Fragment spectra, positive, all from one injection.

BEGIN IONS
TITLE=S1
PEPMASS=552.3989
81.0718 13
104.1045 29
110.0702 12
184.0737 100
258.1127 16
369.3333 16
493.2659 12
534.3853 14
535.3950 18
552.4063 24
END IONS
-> Ion formula probably C28H59NO7P+. Retention time: 8.1 min.
Annotated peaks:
  m/z 552.4063 C28H59NO7P+ (precursor)
  m/z 534.3853 C28H57NO6P+
  m/z 369.3333 C23H45O3+

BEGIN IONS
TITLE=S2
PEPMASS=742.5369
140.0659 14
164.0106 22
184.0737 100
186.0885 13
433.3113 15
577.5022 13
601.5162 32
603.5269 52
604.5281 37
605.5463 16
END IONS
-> Ion formula probably C41H77NO8P+. Retention time: 8.1 min.
Annotated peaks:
  m/z 605.5463 C39H73O4+
  m/z 604.5281 C38H70NO4+
  m/z 601.5162 C39H69O4+
  m/z 186.0885 C5H17NO4P+
  m/z 164.0106 C4H7NO4P+

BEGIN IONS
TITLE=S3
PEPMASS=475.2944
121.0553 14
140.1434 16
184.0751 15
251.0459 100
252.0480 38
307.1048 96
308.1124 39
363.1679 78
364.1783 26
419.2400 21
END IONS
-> Ion formula probably C28H44O4P+. A better scan would help confirm this. Much of the strong signal is not assigned to this ion. Retention time: 8.3 min.

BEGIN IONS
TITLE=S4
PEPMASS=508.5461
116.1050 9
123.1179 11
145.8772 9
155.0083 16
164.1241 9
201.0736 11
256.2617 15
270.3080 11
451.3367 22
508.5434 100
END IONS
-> Ion formula probably C34H70NO+. A better scan would help confirm this. Retention time: 8.4 min.

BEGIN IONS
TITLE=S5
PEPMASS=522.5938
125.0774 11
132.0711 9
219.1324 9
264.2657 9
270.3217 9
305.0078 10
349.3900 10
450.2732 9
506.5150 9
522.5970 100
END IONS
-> Ion formula probably C36H76N+. A better scan would help confirm this. Retention time: 8.4 min.

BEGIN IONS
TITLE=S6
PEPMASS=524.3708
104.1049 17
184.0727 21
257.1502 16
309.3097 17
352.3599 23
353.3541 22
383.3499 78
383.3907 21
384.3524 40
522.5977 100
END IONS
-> Ion formula probably C26H55NO7P+. Retention time: 8.5 min.

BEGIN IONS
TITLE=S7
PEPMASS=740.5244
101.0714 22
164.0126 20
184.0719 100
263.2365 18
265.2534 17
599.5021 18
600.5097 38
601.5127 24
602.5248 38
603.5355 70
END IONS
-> Ion formula probably C41H75NO8P+. Retention time: 8.8 min.
Annotated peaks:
  m/z 603.5355 C39H71O4+
  m/z 600.5097 C35H71NO4P+
  m/z 599.5021 C39H67O4+
  m/z 265.2534 C18H33O+
  m/z 263.2365 C18H31O+

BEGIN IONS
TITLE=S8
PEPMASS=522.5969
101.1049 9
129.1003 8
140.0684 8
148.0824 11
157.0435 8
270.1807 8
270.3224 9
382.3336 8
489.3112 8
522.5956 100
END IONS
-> Ion formula probably C36H76N+. Retention time: 8.8 min.

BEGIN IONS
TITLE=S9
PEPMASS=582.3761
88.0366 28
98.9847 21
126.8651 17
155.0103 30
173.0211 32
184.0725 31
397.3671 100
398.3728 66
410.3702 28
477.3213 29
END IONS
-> Tentatively the lipid LPS 22:0 (C28H56NO9P, [M+H]+). Retention time: 8.8 min.
Annotated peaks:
  m/z 477.3213 C28H45O6+
  m/z 397.3671 C25H49O3+
  m/z 173.0211 C3H10O6P+
  m/z 155.0103 C3H8O5P+
  m/z 98.9847 H4O4P+

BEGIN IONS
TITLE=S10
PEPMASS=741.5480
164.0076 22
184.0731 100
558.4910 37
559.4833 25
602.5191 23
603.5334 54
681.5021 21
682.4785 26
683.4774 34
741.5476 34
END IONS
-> Ion formula probably C39H79N2NaO7P+. A better scan would help confirm this. Retention time: 9.0 min.
Annotated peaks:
  m/z 741.5476 C39H79N2NaO7P+ (precursor)
  m/z 682.4785 C36H70NNaO7P+
  m/z 164.0076 C2H8NNaO4P+

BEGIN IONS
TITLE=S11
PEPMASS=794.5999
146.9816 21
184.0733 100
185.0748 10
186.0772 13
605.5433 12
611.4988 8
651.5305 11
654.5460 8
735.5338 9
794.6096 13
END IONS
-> Likely formula C46H84NO7P ([M+H]+, ion C46H85NO7P+). A better scan would help confirm this. Retention time: 9.0 min.
Annotated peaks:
  m/z 794.6096 C46H85NO7P+ (precursor)
  m/z 735.5338 C43H76O7P+

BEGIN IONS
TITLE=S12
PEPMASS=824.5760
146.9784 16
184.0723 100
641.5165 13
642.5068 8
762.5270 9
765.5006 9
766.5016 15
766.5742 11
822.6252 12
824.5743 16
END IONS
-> Tentatively the lipid PC 38:5;O (C46H82NO9P, [M+H]+). Retention time: 9.1 min.
Annotated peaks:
  m/z 824.5743 C46H83NO9P+ (precursor)
  m/z 766.5016 C42H73NO9P+
  m/z 765.5006 C43H74O9P+

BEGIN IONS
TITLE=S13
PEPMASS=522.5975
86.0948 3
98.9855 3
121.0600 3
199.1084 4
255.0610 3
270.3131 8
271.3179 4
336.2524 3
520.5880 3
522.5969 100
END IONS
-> Ion formula probably C36H76N+. Retention time: 9.3 min.

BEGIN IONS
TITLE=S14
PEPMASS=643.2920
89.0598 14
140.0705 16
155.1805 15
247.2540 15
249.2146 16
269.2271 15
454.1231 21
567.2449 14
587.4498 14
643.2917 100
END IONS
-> Ion formula probably C33H50NaO7P2+. Another ion of the same compound would help confirm this. Retention time: 9.8 min.

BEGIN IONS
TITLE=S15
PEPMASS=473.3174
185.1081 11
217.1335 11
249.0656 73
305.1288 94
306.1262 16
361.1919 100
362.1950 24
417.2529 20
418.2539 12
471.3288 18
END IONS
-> Likely formula C29H45O3P ([M+H]+, ion C29H46O3P+). Class: Benzene and substituted derivatives. Retention time: 9.8 min.
Candidates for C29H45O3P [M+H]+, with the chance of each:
  CC(C)(C)c1ccc(OP(C)(=O)Oc2ccc(C(C)(C)C)cc2C(C)(C)C)c(C(C)(C)C)c1 (25%)
  bis(2,4-ditert-butylphenyl) methyl phosphite, COP(Oc1ccc(C(C)(C)C)cc1C(C)(C)C)Oc1ccc(C(C)(C)C)cc1C(C)(C)C (14%)
  Cc1cc(C(C)(C)C)c(OP(O)Oc2ccc(C(C)(C)C)cc2C(C)(C)C)c(C(C)(C)C)c1 (11%)
  none of these (50%)
Annotated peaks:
  m/z 417.2529 C25H38O3P+
  m/z 361.1919 C21H30O3P+
  m/z 305.1288 C17H22O3P+
  m/z 249.0656 C13H14O3P+

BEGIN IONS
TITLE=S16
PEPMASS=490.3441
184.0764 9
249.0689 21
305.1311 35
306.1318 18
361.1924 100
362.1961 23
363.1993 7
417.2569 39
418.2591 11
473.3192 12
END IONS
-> Ion formula probably C31H44N3O2+. A better scan would help confirm this. Retention time: 9.8 min.

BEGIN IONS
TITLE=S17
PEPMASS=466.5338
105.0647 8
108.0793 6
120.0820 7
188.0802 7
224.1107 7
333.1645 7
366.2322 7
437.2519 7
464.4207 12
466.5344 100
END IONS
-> Ion formula probably C32H68N+. A better scan would help confirm this. Retention time: 9.8 min.

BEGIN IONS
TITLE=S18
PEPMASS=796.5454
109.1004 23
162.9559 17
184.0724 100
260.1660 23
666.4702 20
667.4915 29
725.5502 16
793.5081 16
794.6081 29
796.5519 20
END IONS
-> Ion formula probably C44H79NO9P+. Retention time: 10.1 min.
Annotated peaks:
  m/z 796.5519 C44H79NO9P+ (precursor)
  m/z 109.1004 C8H13+

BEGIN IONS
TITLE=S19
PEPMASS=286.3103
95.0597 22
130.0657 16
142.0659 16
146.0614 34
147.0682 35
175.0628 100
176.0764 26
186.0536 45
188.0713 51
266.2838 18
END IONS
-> Unknown. Retention time: 10.1 min.

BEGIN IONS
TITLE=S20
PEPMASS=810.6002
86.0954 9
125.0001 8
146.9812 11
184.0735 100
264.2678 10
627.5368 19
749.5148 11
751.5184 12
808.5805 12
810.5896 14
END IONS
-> Likely formula C46H84NO8P ([M+H]+, ion C46H85NO8P+). Retention time: 10.3 min.
Annotated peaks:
  m/z 810.5896 C46H85NO8P+ (precursor)
  m/z 751.5184 C43H76O8P+
  m/z 627.5368 C41H71O4+
  m/z 264.2678 C18H34N+
  m/z 125.0001 C2H6O4P+
  m/z 86.0954 C5H12N+

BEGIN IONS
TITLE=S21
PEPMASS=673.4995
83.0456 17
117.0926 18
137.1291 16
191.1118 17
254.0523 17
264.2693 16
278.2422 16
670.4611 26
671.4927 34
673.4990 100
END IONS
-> Ion formula probably C39H70NaO7+. Another ion of the same compound would help confirm this. Retention time: 10.3 min.

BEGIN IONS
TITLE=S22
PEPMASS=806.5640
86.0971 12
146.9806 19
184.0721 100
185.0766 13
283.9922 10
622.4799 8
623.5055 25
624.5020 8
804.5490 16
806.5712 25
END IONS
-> Ion formula probably C46H81NO8P+. Retention time: 10.3 min.
Annotated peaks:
  m/z 806.5712 C46H81NO8P+ (precursor)
  m/z 623.5055 C41H67O4+
  m/z 283.9922 C10H7NO7P+
  m/z 86.0971 C5H12N+

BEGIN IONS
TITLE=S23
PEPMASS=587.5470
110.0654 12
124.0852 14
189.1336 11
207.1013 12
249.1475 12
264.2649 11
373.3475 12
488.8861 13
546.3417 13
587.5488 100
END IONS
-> Ion formula probably C36H72N2NaO2+. Another ion of the same compound would help confirm this. Retention time: 10.3 min.

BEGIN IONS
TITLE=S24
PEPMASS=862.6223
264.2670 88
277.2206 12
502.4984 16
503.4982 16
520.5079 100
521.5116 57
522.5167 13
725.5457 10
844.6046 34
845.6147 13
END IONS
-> Tentatively the lipid Hex2Cer 34:1;O2 (C46H87NO13, [M+H]+). Retention time: 10.5 min.
Annotated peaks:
  m/z 844.6046 C46H86NO12+
  m/z 520.5079 C34H66NO2+
  m/z 502.4984 C34H64NO+
  m/z 264.2670 C18H34N+

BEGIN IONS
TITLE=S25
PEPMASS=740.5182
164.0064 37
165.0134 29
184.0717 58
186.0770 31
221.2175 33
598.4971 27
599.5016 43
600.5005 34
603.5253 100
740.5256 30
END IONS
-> Ion formula probably C41H75NO8P+. Retention time: 10.5 min.
Annotated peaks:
  m/z 740.5256 C41H75NO8P+ (precursor)
  m/z 599.5016 C39H67O4+
  m/z 186.0770 C8H12NO4+

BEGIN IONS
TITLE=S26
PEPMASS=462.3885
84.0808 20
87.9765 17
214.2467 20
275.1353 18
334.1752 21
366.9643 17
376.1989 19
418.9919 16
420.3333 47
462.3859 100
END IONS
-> Ion formula probably C27H53NNaO3+. Another ion of the same compound would help confirm this. Much of the strong signal is not assigned to this ion. Retention time: 10.5 min.

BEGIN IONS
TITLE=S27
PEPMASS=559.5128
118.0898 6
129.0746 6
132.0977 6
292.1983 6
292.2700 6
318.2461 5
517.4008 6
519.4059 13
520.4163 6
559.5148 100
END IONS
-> Ion formula probably C34H68N2NaO2+. Another ion of the same compound would help confirm this. Retention time: 10.5 min.

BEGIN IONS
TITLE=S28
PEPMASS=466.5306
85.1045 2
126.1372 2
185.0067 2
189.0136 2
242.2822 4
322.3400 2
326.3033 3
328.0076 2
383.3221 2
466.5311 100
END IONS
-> Ion formula probably C32H68N+. A better scan would help confirm this. Retention time: 10.7 min.

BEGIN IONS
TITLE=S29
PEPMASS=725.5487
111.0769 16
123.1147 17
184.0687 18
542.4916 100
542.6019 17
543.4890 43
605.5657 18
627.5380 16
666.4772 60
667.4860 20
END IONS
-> Neutral losses: C3H9N to 666.4772. Retention time: 10.7 min.

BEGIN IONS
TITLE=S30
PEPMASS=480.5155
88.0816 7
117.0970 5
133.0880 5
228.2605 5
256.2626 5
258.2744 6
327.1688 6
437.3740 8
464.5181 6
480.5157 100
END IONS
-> Ion formula probably C32H66NO+. A better scan would help confirm this. Retention time: 10.7 min.

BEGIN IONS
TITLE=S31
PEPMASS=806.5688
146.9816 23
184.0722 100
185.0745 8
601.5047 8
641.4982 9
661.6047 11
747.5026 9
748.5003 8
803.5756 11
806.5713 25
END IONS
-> Likely the lipid PC 38:6 (C46H80NO8P, [M+H]+). Retention time: 10.8 min.

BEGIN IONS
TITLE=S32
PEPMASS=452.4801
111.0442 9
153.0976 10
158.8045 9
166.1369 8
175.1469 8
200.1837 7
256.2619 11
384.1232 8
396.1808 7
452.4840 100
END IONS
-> Ion formula probably C30H62NO+. A better scan would help confirm this. Retention time: 10.9 min.

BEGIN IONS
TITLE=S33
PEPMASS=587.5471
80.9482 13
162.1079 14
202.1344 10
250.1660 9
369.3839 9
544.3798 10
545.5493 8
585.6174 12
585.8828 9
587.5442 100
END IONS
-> Composition C36H72N2NaO2+; not identified further. Another ion of the same compound would help confirm this. Retention time: 11.0 min.

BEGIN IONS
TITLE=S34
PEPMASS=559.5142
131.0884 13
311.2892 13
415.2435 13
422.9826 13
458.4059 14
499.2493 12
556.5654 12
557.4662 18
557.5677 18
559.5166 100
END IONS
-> Ion formula probably C34H68N2NaO2+. Another ion of the same compound would help confirm this. Retention time: 11.1 min.

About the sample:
Source given for the study: Homo sapiens
Instrument: maXis
Study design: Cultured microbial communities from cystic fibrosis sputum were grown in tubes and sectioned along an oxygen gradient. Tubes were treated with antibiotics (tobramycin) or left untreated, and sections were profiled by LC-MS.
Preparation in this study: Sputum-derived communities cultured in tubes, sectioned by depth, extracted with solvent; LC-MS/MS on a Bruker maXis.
Material: sputum culture section
Study: 3D WinCF Tubes
